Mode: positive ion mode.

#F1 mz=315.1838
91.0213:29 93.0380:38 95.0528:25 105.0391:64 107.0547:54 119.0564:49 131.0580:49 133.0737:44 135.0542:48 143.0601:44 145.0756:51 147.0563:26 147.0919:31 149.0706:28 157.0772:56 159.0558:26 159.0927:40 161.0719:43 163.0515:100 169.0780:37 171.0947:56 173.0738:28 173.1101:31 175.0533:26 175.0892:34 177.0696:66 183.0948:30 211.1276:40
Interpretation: By mass alone: 147.0919 C9H11N2+, 145.0756 C9H9N2+, 143.0601 C9H7N2+. tR 211 s.

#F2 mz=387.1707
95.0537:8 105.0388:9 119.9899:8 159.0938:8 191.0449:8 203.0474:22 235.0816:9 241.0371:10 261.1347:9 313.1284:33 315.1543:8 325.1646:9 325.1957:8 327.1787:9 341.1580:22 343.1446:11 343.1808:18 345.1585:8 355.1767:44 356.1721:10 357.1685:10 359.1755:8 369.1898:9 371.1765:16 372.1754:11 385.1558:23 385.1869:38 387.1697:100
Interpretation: Losses from the precursor: CO to 359.1755, C2H2O to 345.1585, CO2 to 343.1808. tR 214 s.

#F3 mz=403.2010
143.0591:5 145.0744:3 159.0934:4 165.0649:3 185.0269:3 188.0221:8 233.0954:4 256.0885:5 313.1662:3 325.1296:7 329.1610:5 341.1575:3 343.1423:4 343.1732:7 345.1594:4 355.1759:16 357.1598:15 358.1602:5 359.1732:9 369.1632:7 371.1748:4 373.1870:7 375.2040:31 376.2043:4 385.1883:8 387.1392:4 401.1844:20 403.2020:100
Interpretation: Losses from the precursor: CH4O to 371.1748. tR 215 s.

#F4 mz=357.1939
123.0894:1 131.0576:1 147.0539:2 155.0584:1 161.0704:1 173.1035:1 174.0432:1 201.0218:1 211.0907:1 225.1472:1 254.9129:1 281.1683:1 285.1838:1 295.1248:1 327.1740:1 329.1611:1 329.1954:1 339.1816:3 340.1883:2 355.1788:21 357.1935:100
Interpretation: Formula candidates: C17H30N2O4P+ 0.64. If right, neutral C17H29N2O4P, [M+H]+. Losses from the precursor: H2O to 339.1816. tR 216 s.

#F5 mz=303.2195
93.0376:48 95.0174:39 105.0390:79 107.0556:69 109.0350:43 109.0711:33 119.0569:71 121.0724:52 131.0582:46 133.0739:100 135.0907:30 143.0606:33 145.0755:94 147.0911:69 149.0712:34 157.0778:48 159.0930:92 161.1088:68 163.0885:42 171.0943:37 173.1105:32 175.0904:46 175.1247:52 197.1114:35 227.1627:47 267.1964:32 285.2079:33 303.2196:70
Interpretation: Losses from the precursor: H2O to 285.2079. By mass alone: 143.0606 C9H7N2+. tR 217 s.

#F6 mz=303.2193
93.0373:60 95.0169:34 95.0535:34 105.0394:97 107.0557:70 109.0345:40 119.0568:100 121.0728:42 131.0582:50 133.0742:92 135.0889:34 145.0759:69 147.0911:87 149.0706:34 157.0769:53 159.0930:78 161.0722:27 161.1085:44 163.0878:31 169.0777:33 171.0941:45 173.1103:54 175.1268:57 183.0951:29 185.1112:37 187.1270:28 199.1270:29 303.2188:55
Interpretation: By mass alone: 147.0911 C9H11N2+, 145.0759 C9H9N2+. tR 217 s.

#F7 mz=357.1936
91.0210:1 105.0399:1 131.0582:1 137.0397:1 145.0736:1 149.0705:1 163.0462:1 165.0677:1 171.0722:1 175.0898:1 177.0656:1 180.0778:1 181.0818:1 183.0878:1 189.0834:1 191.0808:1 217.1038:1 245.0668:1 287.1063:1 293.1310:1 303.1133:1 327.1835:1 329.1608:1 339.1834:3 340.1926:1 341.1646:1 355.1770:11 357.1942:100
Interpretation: Formula candidates: C17H30N2O4P+ 0.31. Losses from the precursor: H2O to 339.1834, C2H4 to 329.1608. tR 218 s.

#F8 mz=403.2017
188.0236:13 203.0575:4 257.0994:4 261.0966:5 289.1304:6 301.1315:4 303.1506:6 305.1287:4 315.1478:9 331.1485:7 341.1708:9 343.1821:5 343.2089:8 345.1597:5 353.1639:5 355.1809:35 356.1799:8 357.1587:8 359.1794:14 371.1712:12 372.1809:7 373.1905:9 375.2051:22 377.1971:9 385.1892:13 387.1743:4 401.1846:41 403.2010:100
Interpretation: Formula candidates: C17H31N4O5S+ 0.24. Losses from the precursor: H2O to 385.1892, CO to 375.2051, CH2O to 373.1905, C2H6O to 357.1587. tR 218 s.

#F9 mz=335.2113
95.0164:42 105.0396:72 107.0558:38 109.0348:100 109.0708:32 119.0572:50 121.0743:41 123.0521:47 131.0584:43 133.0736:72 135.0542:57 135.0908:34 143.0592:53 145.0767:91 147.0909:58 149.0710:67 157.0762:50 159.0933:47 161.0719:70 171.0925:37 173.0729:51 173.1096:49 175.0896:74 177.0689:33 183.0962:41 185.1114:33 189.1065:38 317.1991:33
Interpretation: Losses from the precursor: H2O to 317.1991. By mass alone: 157.0762 C10H9N2+. tR 220 s.

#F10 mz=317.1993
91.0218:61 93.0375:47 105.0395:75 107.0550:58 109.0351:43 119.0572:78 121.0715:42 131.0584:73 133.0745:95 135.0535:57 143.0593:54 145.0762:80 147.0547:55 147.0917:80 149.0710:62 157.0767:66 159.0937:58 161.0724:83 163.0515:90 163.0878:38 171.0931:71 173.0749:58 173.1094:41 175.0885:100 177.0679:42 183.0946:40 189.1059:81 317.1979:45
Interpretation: By mass alone: 147.0917 C9H11N2+, 145.0762 C9H9N2+. tR 221 s.

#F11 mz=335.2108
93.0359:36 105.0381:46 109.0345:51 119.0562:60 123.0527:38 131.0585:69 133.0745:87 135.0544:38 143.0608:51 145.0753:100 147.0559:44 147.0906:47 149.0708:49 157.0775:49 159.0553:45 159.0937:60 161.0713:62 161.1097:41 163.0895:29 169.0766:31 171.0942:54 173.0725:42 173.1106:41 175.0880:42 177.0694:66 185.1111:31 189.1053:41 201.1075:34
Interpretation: By mass alone: 169.0766 C11H9N2+, 143.0608 C9H7N2+. tR 221 s.

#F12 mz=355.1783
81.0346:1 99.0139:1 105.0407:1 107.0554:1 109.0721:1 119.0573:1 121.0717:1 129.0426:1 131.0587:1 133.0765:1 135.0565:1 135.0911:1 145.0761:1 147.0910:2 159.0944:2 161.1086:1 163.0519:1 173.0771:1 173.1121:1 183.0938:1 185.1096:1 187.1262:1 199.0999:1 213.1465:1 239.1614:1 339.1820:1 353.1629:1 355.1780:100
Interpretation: By mass alone: 145.0761 C9H9N2+, 135.0911 C8H11N2+, 133.0765 C8H9N2+. tR 224 s.

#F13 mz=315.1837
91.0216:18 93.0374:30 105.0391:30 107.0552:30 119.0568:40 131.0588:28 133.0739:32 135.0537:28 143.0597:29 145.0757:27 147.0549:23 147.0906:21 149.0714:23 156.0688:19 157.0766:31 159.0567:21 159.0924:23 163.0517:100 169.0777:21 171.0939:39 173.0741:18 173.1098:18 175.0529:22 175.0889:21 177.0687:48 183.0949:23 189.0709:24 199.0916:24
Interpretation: By mass alone: 157.0766 C10H9N2+, 145.0757 C9H9N2+. tR 226 s.

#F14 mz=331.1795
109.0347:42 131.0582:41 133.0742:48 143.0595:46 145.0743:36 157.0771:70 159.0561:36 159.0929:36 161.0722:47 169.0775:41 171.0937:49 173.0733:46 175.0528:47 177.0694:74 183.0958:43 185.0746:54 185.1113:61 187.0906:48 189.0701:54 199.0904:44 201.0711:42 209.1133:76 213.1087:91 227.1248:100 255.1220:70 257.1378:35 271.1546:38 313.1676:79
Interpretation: Losses from the precursor: H2O to 313.1676. tR 228 s.

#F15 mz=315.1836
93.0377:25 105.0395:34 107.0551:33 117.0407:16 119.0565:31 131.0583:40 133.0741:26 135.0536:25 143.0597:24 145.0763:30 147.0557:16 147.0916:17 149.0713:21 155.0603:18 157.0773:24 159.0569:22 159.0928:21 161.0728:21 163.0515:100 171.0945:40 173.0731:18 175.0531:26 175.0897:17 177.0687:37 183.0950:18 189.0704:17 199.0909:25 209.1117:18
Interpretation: By mass alone: 147.0916 C9H11N2+, 145.0763 C9H9N2+. tR 228 s.

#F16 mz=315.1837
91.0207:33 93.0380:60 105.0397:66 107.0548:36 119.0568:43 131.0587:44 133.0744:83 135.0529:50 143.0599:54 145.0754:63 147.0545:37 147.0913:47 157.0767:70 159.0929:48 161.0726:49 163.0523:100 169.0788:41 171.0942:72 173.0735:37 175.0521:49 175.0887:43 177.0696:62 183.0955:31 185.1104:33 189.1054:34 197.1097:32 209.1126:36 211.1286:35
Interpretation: By mass alone: 147.0913 C9H11N2+, 143.0599 C9H7N2+. tR 229 s.

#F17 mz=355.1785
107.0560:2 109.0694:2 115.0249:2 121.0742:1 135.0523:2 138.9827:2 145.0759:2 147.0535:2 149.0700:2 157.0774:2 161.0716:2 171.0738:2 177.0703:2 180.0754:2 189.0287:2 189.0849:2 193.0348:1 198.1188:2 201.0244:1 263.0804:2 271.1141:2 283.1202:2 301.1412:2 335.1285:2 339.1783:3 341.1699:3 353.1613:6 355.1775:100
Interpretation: By mass alone: 145.0759 C9H9N2+. tR 231 s.

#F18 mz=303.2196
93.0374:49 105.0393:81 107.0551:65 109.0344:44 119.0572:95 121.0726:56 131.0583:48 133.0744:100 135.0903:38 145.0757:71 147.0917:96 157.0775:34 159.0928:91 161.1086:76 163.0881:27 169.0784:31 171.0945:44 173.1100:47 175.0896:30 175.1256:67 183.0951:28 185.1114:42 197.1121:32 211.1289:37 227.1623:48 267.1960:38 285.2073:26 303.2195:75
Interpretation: Losses from the precursor: H2O to 285.2073. By mass alone: 147.0917 C9H11N2+. tR 231 s.

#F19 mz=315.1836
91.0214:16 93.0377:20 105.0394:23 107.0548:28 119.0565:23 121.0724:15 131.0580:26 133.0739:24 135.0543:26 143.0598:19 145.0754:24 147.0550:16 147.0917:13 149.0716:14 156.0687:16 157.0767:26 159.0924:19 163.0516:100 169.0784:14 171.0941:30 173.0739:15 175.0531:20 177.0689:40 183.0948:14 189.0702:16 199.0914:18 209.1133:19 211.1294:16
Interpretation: By mass alone: 147.0917 C9H11N2+, 143.0598 C9H7N2+. tR 233 s.

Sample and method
Mass spectrometer: maXis
Run type: standard
Material: cembrane diterpene reference compounds
Method: C18 reverse phase, ESI positive, maXis
Extract: dichloromethane-methanol (1:1)
Study: Sarcophyton coral samples from Palau
